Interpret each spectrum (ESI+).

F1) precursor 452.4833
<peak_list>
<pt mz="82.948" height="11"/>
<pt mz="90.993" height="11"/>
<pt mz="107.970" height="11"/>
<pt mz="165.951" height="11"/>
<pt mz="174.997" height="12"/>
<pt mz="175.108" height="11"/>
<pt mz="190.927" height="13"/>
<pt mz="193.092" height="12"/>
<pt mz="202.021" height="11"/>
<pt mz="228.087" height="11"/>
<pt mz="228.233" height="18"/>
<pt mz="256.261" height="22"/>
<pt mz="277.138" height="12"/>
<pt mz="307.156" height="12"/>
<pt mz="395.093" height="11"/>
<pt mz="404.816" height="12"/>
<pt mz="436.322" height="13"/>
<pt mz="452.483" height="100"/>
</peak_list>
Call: Tentative composition C30H62NO+. This scan alone may not settle the call. Much of the strong signal is not assigned to this ion. Eluted at 11.9 min.

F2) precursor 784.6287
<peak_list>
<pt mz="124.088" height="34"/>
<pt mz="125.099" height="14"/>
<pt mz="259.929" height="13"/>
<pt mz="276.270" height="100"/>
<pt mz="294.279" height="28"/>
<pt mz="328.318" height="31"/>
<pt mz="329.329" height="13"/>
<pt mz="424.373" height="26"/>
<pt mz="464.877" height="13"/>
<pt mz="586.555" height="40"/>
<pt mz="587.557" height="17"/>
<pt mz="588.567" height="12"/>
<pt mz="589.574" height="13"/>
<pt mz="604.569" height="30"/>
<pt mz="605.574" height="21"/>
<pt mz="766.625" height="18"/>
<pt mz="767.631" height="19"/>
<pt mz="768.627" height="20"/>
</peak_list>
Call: Tentative composition C45H86NO9+. Eluted at 11.3 min.
Assigned peaks: 276.270 C19H34N+; 294.279 C19H36NO+; 586.555 C39H72NO2+; 604.569 C39H74NO3+

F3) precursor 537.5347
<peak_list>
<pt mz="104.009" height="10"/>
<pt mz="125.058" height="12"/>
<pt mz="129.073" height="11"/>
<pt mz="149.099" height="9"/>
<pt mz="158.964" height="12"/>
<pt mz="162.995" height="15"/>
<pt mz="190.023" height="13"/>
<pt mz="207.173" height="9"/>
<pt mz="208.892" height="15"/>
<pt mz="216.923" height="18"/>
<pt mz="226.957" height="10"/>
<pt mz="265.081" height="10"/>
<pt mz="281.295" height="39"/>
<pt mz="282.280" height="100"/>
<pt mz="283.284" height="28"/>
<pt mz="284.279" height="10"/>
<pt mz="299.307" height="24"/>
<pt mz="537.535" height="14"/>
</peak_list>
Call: Tentative composition C34H69N2O2+. Likely class: Fatty Acyls. Eluted at 12.1 min.
Assigned peaks: 281.295 C18H37N2+; 282.280 C18H36NO+; 299.307 C18H39N2O+; 537.535 C34H69N2O2+ precursor
Possible structures for C34H68N2O2 [M+H]+ (probability): N-[2-(hexadecanoylamino)ethyl]hexadecanamide, CCCCCCCCCCCCCCCC(=O)NCCNC(=O)CCCCCCCCCCCCCCC (0.29); 2-hexyl-N-[2-(2-hexyldecanoylamino)ethyl]decanamide, CCCCCCCCC(CCCCCC)C(=O)NCCNC(=O)C(CCCCCC)CCCCCCCC (0.04); not listed (0.67)

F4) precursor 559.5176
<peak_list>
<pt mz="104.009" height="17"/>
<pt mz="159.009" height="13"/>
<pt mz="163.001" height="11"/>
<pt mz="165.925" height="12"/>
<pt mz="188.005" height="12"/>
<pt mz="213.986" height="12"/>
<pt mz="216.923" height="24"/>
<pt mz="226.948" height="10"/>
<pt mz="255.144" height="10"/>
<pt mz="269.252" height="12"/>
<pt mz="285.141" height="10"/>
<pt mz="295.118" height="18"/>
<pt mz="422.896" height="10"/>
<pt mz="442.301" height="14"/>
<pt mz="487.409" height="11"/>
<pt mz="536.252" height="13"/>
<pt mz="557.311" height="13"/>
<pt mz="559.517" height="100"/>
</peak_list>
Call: Tentative composition C34H68N2NaO2+. Another ion of the same compound would help confirm this. Eluted at 12.7 min.

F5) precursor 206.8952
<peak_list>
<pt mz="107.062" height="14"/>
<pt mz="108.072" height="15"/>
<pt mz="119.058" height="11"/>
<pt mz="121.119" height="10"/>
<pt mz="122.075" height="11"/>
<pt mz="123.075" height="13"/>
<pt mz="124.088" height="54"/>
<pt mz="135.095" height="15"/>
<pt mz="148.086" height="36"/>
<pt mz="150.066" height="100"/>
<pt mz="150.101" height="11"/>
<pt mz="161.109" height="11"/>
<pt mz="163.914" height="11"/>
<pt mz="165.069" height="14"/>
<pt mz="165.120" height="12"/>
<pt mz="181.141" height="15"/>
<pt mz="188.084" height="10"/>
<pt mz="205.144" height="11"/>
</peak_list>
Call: Tentative composition C5HBrKN2+. Much of the strong signal is not assigned to this ion. Eluted at 12.5 min.

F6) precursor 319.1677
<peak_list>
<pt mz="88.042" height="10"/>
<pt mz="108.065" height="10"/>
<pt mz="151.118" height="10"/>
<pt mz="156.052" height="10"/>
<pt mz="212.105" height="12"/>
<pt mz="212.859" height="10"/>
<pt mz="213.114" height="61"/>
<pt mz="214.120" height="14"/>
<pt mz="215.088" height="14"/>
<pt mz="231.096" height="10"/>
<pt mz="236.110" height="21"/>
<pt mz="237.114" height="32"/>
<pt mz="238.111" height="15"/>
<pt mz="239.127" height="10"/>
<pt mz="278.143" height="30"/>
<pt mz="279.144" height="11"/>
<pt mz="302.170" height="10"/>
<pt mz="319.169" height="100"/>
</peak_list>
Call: Low-mass fragments fit 108.065 C3H10NO3+. Ranked ion formulas (unconfirmed): C14H27N2O4S+ (60% of fragment height). Eluted at 13.1 min.

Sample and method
Species named by the depositors: Porites
Instrument: maXis
Study design: Metabolomics of coral and algal interface samples, with Porites coral listed as the organism. Blanks and pooled QC runs are included.
Method: maXis QTOF
Project: Coral Interface Metabolomics
MassIVE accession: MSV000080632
